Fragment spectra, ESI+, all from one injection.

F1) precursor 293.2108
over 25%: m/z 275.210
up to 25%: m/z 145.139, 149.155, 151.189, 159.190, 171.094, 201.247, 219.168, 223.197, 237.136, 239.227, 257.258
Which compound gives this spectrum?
Composition C18H29O3+; not identified further. Another ion of the same compound would help confirm this. Much of the strong signal is not assigned to this ion. Eluted at 2239 s. Collision energy 35.

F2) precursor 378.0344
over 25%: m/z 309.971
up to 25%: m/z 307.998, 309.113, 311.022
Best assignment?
Reads as inorganic or metal-containing ion. A better scan would help confirm this. Eluted at 2240 s. Collision energy 35.

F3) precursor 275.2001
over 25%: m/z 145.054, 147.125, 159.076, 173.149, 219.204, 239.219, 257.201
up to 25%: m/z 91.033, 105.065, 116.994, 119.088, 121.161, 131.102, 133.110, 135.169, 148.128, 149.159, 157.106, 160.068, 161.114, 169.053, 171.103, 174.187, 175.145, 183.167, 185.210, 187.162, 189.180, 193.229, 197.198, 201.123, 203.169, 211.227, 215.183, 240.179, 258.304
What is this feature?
Best ion formula, uncertain: C18H27O2+. The call may need more than this one scan. Much of the strong signal is not assigned to this ion. Eluted at 2240 s. Collision energy 35.

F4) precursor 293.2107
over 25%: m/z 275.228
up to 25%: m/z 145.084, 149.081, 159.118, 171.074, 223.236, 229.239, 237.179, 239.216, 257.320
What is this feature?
Composition C18H29O3+; not identified further. Another ion of the same compound would help confirm this. Much of the strong signal is not assigned to this ion. Eluted at 2241 s. Collision energy 35.

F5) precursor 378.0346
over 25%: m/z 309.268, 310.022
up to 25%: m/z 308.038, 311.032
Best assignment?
Reads as inorganic or metal-containing ion. A better scan would help confirm this. Eluted at 2241 s. Collision energy 35.

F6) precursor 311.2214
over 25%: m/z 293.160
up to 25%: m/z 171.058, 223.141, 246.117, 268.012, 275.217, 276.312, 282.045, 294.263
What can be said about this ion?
Composition C18H31O4+; not identified further. A better scan would help confirm this. Much of the strong signal is not assigned to this ion. Eluted at 2242 s. Collision energy 35.

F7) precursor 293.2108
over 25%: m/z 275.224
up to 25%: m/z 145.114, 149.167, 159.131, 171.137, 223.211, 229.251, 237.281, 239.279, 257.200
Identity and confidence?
Composition C18H29O3+; not identified further. Another ion of the same compound would help confirm this. Much of the strong signal is not assigned to this ion. Eluted at 2242 s. Collision energy 35.

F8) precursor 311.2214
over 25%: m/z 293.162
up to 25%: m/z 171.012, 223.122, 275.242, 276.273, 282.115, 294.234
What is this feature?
Composition C18H31O4+; not identified further. A better scan would help confirm this. Much of the strong signal is not assigned to this ion. Eluted at 2243 s. Collision energy 35.

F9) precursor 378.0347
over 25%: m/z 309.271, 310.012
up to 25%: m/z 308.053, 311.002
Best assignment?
Reads as inorganic or metal-containing ion. A better scan would help confirm this. Eluted at 2243 s. Collision energy 35.

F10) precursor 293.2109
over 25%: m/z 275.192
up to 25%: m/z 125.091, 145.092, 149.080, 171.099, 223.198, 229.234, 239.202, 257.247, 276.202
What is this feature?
Composition C18H29O3+; not identified further. Another ion of the same compound would help confirm this. Much of the strong signal is not assigned to this ion. Eluted at 2244 s. Collision energy 35.

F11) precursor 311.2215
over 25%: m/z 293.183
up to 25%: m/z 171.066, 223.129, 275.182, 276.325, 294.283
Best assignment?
Composition C18H31O4+; not identified further. A better scan would help confirm this. Much of the strong signal is not assigned to this ion. Eluted at 2245 s. Collision energy 35.

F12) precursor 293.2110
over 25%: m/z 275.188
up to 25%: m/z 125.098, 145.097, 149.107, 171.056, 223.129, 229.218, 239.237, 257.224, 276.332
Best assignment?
Composition C18H29O3+; not identified further. Another ion of the same compound would help confirm this. Much of the strong signal is not assigned to this ion. Eluted at 2245 s. Collision energy 35.

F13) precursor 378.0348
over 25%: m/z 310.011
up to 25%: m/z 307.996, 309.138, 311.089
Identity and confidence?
Reads as inorganic or metal-containing ion. A better scan would help confirm this. Eluted at 2245 s. Collision energy 35.

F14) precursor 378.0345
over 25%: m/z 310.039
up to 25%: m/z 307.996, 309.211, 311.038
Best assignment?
Reads as inorganic or metal-containing ion. A better scan would help confirm this. Eluted at 2247 s. Collision energy 35.

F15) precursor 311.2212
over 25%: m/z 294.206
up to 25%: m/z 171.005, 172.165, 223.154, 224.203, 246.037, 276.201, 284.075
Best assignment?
Composition C18H31O4+; not identified further. A better scan would help confirm this. Much of the strong signal is not assigned to this ion. Eluted at 2248 s. Collision energy 35.

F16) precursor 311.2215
over 25%: m/z 293.213 [C18H29O3+ (H2O lost)]
up to 25%: m/z 125.072, 171.062, 223.139, 275.233, 276.222, 294.314
Best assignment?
Likely formula C18H30O4 ([M+H]+, ion C18H31O4+). A better scan would help confirm this. Eluted at 2248 s. Collision energy 35.

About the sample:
Listed for the study as a whole: Jatropha curcas, blank sample
MS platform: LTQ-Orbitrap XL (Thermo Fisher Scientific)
Run details: dev stage: stage 2; organism: Jatropha curcas; tissue: fruit; isolate: KDRI2022_SE15_JC0002
Study: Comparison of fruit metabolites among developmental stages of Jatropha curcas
